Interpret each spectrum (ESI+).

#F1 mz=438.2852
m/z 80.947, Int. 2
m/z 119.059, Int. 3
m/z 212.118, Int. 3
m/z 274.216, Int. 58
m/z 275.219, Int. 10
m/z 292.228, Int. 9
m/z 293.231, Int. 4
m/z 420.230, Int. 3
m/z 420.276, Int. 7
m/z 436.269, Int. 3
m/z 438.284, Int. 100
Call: Tentative composition C24H40NO6+. Estimated probability 0.57. Retention 4.8 min.
Annotated peaks: 438.284 precursor; 274.216 C18H28NO+

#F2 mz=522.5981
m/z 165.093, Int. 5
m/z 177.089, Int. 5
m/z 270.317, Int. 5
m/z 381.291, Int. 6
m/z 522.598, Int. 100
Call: Tentative composition C36H76N+. A better scan would help confirm this. Retention 9.1 min.

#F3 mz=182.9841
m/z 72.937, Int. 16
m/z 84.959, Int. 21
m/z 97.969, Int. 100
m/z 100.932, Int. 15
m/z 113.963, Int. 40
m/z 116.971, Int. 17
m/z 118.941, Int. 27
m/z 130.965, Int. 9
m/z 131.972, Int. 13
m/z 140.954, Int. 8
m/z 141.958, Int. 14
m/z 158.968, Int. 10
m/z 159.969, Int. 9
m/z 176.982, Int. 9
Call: Reads as inorganic or metal-containing ion. Estimated probability 0.80. Retention 13.6 min.

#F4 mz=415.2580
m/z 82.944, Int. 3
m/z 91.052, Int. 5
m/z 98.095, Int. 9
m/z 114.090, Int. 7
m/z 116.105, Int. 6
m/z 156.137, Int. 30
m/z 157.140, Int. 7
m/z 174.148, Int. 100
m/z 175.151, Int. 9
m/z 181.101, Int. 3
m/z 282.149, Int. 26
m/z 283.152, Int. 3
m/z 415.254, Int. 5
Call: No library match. Tentative formulas, best first: C24H35N2O4+ (score 0.29, explains 79%). Fragments with one fitting formula: 98.095 C6H12N+. Retention 5.2 min.

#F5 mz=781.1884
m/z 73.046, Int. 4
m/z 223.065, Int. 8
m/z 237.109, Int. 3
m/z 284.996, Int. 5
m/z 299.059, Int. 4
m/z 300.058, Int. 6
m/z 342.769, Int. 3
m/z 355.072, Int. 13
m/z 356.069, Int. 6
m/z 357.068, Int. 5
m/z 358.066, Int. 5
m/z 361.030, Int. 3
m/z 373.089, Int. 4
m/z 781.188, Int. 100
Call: Reads as siloxane background ion. Estimated probability 0.95. Retention 10.6 min.

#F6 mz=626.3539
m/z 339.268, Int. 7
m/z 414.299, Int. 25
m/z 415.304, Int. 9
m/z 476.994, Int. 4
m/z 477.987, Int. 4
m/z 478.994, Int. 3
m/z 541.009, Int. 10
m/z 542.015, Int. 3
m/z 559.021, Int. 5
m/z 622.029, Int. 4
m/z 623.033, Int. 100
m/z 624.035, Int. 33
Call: C32H52NO11+; most likely C32H51NO11 as [M+H]+. No structure assigned. Much of the strong signal is not assigned to this ion. Retention 5.4 min.

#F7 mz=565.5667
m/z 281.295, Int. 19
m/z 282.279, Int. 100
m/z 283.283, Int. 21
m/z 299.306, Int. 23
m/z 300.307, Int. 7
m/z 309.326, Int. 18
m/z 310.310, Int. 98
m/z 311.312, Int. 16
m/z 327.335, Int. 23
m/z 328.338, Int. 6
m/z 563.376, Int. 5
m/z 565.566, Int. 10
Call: [M+H]+ of C36H72N2O2; a weak lead is N-[2-(hexadecanoylamino)ethyl]octadecanamide, CCCCCCCCCCCCCCCCCC(=O)NCCNC(=O)CCCCCCCCCCCCCCC or something close to it. Class: Fatty Acyls. Estimated probability 0.52. Retention 13.1 min.
Annotated peaks: 565.566 precursor; 327.335 C20H43N2O+; 310.310 C20H40NO+; 309.326 C20H41N2+; 299.306 C18H39N2O+; 282.279 C18H36NO+; 281.295 C18H37N2+
Ranked candidates for C36H72N2O2 [M+H]+: N-[2-(hexadecanoylamino)ethyl]octadecanamide, CCCCCCCCCCCCCCCCCC(=O)NCCNC(=O)CCCCCCCCCCCCCCC 0.43; not listed 0.57

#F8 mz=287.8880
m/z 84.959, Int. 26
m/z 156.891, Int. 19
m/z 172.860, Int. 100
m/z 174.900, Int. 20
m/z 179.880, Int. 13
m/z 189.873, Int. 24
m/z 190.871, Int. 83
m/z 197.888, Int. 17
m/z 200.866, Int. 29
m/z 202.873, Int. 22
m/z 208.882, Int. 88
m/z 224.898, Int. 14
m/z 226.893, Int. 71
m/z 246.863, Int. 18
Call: Reads as inorganic or metal-containing ion. Estimated probability 0.80. Retention 13.4 min.

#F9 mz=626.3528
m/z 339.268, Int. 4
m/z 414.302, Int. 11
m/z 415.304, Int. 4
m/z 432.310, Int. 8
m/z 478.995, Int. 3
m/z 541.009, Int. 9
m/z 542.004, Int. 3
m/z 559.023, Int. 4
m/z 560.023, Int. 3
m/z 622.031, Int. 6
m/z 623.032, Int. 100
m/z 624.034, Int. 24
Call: Composition C32H52NO11+; not identified further. Much of the strong signal is not assigned to this ion. Retention 5.3 min.

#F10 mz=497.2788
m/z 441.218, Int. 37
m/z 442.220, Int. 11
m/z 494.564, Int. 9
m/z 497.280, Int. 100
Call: Composition C28H43NaO4P+; not identified further. Another ion of the same compound would help confirm this. Retention 8.5 min.

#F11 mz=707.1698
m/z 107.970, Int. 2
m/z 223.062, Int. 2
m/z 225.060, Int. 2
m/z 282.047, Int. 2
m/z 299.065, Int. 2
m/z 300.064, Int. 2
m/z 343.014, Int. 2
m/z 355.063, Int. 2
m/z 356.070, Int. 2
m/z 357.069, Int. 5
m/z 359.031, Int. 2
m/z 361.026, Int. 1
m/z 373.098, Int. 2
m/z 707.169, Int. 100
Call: Reads as siloxane background ion. A better scan would help confirm this. Estimated probability 0.93. Retention 10.1 min.

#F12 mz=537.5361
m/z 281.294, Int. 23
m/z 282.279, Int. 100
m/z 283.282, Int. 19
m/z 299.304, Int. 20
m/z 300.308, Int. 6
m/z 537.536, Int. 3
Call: [M+H]+ of C34H68N2O2; a weak lead is N-[2-(hexadecanoylamino)ethyl]hexadecanamide, CCCCCCCCCCCCCCCC(=O)NCCNC(=O)CCCCCCCCCCCCCCC or something close to it. Class: Fatty Acyls. Estimated probability 0.68. Retention 12.0 min.
Annotated peaks: 537.536 precursor; 299.304 C18H39N2O+; 282.279 C18H36NO+; 281.294 C18H37N2+
Ranked candidates for C34H68N2O2 [M+H]+: N-[2-(hexadecanoylamino)ethyl]hexadecanamide, CCCCCCCCCCCCCCCC(=O)NCCNC(=O)CCCCCCCCCCCCCCC 0.68; not listed 0.32

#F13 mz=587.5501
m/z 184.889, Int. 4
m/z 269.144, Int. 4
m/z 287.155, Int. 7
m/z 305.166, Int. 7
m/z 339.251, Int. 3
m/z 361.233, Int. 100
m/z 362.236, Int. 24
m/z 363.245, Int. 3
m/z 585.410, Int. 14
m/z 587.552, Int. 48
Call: Composition C36H72N2NaO2+; not identified further. Another ion of the same compound would help confirm this. Much of the strong signal is not assigned to this ion. Retention 9.2 min.

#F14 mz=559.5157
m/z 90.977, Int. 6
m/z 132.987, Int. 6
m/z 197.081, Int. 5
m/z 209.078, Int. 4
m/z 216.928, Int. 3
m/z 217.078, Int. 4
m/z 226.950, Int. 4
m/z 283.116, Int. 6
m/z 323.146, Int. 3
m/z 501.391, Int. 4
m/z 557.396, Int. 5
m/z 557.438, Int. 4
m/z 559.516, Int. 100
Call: Reads as inorganic or metal-containing ion. A better scan would help confirm this. Estimated probability 0.76. Retention 12.5 min.

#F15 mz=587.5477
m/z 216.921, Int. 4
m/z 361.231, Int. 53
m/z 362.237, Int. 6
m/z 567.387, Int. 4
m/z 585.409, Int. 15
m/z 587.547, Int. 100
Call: Composition C36H72N2NaO2+; not identified further. Another ion of the same compound would help confirm this. Retention 9.1 min.

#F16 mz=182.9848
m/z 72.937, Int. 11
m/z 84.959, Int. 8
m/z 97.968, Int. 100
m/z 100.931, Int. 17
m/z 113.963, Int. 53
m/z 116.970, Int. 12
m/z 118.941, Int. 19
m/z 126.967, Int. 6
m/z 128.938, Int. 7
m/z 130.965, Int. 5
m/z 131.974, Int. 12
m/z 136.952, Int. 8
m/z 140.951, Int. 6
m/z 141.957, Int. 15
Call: Reads as inorganic or metal-containing ion. Estimated probability 0.80. Retention 13.4 min.

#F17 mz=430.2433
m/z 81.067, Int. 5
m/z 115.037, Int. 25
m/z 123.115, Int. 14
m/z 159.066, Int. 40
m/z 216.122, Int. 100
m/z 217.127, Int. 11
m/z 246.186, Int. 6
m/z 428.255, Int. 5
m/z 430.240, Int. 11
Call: Likely COC(=O)CCC(=O)OCCN1C(C)(C)CC(OC(=O)CCC(=O)OC)CC1(C)C (C21H35NO8, [M+H]+). Class: Carboxylic acids and derivatives. Estimated probability 0.77. Retention 4.0 min.
Annotated peaks: 430.240 precursor; 216.122 C10H18NO4+; 123.115 C9H15+; 115.037 C5H7O3+ from *C(=O)CCC(=O)OC
Ranked candidates for C21H35NO8 [M+H]+: COC(=O)CCC(=O)OCCN1C(C)(C)CC(OC(=O)CCC(=O)OC)CC1(C)C 0.77; not listed 0.23

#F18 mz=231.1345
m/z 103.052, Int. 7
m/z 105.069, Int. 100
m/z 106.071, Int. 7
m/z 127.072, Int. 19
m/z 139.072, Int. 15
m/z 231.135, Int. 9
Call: C11H15N6+; most likely C11H14N6 as [M+H]+. No structure assigned. Class: Benzene and substituted derivatives. Estimated probability 0.80. Retention 3.6 min.
Ranked candidates for C11H14N6 [M+H]+: 2-N-[(2-methylphenyl)methyl]-1,3,5-triazine-2,4,6-triamine, Cc1ccccc1CNc1nc(N)nc(N)n1 0.50; 2-N-[(4-methylphenyl)methyl]-1,3,5-triazine-2,4,6-triamine, Cc1ccc(CNc2nc(N)nc(N)n2)cc1 0.04; not listed 0.46

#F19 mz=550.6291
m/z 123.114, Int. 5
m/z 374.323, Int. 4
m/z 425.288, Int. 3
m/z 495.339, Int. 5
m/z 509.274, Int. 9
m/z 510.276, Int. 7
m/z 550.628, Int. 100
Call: Tentative composition C38H80N+. Retention 8.3 min.

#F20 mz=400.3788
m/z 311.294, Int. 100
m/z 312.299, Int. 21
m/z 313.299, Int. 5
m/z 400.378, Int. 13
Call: [M]+ of C24H50NO3; a weak lead is 2-hydroxyethyl-dimethyl-(2-octadecanoyloxyethyl)azanium, CCCCCCCCCCCCCCCCCC(=O)OCC[N+](C)(C)CCO or something close to it. Estimated probability 0.59. Retention 8.3 min.
Annotated peaks: 400.378 precursor; 311.294 C20H39O2+ (C4H11NO lost)
Ranked candidates for C24H50NO3 [M]+: 2-hydroxyethyl-dimethyl-(2-octadecanoyloxyethyl)azanium, CCCCCCCCCCCCCCCCCC(=O)OCC[N+](C)(C)CCO 0.59; not listed 0.41

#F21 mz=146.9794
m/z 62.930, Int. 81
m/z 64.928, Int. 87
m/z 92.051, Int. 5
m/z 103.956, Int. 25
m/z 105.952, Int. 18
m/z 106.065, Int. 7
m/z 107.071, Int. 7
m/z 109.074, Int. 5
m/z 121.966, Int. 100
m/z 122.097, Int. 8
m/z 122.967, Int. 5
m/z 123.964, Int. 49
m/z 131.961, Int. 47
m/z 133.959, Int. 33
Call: Reads as inorganic or metal-containing ion. Estimated probability 0.80. Retention 13.1 min.

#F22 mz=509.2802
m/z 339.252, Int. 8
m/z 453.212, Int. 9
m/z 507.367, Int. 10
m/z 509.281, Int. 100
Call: Tentative composition C29H43NaO4P+. Another ion of the same compound would help confirm this. Retention 8.2 min.

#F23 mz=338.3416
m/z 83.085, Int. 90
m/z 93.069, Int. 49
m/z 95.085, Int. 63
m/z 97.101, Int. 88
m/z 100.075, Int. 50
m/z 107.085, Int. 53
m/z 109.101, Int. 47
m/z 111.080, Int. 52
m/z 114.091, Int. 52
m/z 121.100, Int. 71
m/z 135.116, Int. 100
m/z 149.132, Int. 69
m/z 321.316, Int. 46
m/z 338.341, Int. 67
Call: C22H44NO+; most likely C22H43NO as [M+H]+. No structure assigned. Class: Fatty Acyls. Estimated probability 0.96. Retention 9.7 min.
Annotated peaks: 338.341 precursor; 149.132 C11H17+; 135.116 C10H15+; 121.100 C9H13+; 114.091 C6H12NO+; 111.080 C7H11O+; 109.101 C8H13+; 107.085 C8H11+; 100.075 C5H10NO+; 97.101 C7H13+; 95.085 C7H11+; 93.069 C7H9+; 83.085 C6H11+

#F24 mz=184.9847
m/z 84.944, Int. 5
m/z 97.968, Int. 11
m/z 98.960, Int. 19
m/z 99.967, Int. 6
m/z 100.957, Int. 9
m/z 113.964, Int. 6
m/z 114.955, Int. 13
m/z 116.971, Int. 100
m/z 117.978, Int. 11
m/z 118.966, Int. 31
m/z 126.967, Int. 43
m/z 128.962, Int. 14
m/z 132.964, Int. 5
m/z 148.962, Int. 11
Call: Reads as inorganic or metal-containing ion. Estimated probability 0.80. Retention 13.2 min.

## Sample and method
Sample origin: Homo sapiens
Instrument: maXis
Preparation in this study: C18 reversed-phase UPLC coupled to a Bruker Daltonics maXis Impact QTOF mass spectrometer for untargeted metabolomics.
Sample: method: C18 RP-UPLC, Bruker maXis Impact
Study: ONR Fecal match - ONR Plasma match
Tags: human feces, human plasma
